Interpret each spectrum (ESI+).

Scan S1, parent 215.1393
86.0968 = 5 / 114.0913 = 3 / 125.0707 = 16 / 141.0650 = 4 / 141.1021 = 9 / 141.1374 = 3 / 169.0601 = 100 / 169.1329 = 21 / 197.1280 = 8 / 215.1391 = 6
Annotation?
Best ion formula, uncertain: C10H19N2O3+. Much of the strong signal is not assigned to this ion. It comes off at 253 s.

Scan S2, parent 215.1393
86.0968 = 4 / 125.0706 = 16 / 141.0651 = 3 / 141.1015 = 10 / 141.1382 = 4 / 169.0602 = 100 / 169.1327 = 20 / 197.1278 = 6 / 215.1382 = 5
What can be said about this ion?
Best ion formula, uncertain: C10H19N2O3+. Much of the strong signal is not assigned to this ion. It comes off at 254 s.

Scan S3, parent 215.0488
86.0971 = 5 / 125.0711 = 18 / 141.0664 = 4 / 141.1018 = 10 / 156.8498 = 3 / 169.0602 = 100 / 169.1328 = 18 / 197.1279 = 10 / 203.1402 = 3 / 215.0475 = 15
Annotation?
Best ion formula, uncertain: C8H11N2O3S+. The call may need more than this one scan. (p = 0.59). It comes off at 255 s.
Peak formulas, by exact mass: m/z 215.0475 C8H11N2O3S+ (precursor); m/z 169.0602 C7H9N2O3+ loss of CH2S; m/z 125.0711 C6H9N2O+ loss of C2H2O2S

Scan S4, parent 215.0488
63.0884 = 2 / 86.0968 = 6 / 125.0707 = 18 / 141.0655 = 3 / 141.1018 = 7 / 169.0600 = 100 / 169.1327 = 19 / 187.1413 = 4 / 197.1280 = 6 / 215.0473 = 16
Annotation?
Ranked ion formulas (unconfirmed): C8H11N2O3S+ 0.27. It comes off at 251 s.

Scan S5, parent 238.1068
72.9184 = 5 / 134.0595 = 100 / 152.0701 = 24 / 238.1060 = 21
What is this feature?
Ion C12H16NO4+, likely [M+H]+ of C12H15NO4; structure open. (p = 0.85). It comes off at 258 s.
Peak formulas, by exact mass: m/z 238.1060 C12H16NO4+ (precursor); m/z 152.0701 C8H10NO2+ loss of C4H6O2; m/z 134.0595 C8H8NO+
Candidates for C12H15NO4 [M+H]+, with the chance of each: (N-propan-2-yloxycarbonylanilino) acetate, CC(=O)ON(C(=O)OC(C)C)c1ccccc1 (0.18); none of these (0.82)

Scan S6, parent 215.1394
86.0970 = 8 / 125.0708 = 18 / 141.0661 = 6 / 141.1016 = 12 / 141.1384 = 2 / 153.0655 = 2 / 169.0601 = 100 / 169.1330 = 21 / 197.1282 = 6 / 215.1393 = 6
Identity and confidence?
Best ion formula, uncertain: C10H19N2O3+. Much of the strong signal is not assigned to this ion. It comes off at 255 s.

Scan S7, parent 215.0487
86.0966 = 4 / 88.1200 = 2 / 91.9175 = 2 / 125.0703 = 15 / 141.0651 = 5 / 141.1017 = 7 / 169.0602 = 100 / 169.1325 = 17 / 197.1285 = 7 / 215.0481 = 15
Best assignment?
Ranked ion formulas (unconfirmed): C8H11N2O3S+ 0.50. It comes off at 252 s.

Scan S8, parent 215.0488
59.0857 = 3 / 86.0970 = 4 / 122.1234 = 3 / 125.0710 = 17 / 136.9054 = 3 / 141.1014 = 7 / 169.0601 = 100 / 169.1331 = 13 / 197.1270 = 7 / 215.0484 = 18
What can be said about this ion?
Ranked ion formulas (unconfirmed): C8H11N2O3S+ 0.32. It comes off at 250 s.

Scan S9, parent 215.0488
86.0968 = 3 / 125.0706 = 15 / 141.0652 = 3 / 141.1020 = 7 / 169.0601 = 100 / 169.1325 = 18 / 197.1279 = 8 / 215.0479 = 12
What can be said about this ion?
Ranked ion formulas (unconfirmed): C8H11N2O3S+ 0.46. It comes off at 254 s.

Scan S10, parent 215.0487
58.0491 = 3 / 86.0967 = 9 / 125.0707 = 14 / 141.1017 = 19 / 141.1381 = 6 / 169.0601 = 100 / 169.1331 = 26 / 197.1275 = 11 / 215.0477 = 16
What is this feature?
No annotation. It comes off at 258 s.

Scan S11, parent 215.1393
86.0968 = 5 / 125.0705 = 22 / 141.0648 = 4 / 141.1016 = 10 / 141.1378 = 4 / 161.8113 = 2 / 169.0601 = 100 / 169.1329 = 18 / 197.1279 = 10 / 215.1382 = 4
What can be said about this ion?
Best ion formula, uncertain: C10H19N2O3+. Much of the strong signal is not assigned to this ion. It comes off at 251 s.

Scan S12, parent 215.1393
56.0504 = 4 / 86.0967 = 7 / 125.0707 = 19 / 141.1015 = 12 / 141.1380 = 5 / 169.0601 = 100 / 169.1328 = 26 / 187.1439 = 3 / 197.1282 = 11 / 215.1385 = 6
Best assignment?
Best ion formula, uncertain: C10H19N2O3+. Much of the strong signal is not assigned to this ion. It comes off at 257 s.

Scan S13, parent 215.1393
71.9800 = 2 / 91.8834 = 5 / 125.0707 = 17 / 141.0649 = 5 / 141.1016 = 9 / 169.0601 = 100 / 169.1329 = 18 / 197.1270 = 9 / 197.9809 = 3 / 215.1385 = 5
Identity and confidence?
Best ion formula, uncertain: C10H19N2O3+. Much of the strong signal is not assigned to this ion. It comes off at 250 s.

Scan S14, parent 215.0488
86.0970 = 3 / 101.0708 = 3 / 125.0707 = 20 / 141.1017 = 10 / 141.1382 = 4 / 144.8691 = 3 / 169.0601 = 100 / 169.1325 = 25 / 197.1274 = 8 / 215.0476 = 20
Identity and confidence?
Ranked ion formulas (unconfirmed): C8H11N2O3S+ 0.25. It comes off at 257 s.

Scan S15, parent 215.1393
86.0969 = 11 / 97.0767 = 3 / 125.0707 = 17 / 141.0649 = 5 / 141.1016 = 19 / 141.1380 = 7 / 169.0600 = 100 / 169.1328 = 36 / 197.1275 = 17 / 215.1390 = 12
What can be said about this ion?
Best ion formula, uncertain: C10H19N2O3+. (p = 0.62). It comes off at 258 s.
Peak formulas, by exact mass: m/z 215.1390 C10H19N2O3+ (precursor); m/z 197.1275 C10H17N2O2+ loss of H2O; m/z 169.1328 C9H17N2O+ loss of CH2O2; m/z 141.1380 C8H17N2+ loss of C2H2O3; m/z 141.1016 C7H13N2O+ loss of C3H6O2; m/z 141.0649 C6H9N2O2+ loss of C4H10O; m/z 125.0707 C6H9N2O+ loss of C4H10O2; m/z 86.0969 C5H12N+
Candidates for C10H18N2O3 [M+H]+, with the chance of each: CC(C)CC1NC(=O)C(C(C)O)NC1=O (0.14); 3-butan-2-yl-6-(1-hydroxyethyl)piperazine-2,5-dione, CCC(C)C1NC(=O)C(C(C)O)NC1=O (in silico) (0.03); none of these (0.83)

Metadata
Sample origin: Streptomyces coelicolor
MS platform: Diones UltiMate 3000
Study design: UPLC-MS/MS of crude extracts from Streptomyces coelicolor strains, apparently including mutants named actAB, soxR and 511, 145.
Preparation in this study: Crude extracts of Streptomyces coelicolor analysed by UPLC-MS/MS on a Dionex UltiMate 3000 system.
Study: Streptomyces data August 2019
